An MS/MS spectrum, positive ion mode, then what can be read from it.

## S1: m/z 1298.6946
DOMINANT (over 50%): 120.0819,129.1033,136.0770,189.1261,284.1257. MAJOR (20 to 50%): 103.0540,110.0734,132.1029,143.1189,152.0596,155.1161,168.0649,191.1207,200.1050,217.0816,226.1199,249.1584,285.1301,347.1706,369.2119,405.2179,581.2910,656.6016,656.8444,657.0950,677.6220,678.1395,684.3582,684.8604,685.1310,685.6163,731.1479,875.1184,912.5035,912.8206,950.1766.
Fragments with one fitting formula: 143.1189 C7H15N2O+, 132.1029 C6H14NO2+, 103.0540 C8H7+. RT 409 s.

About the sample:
Organism or sample type: Homo sapiens
Mass spectrometer: maXis
Run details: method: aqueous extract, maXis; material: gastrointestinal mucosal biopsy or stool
Dataset: Human dataset
MassIVE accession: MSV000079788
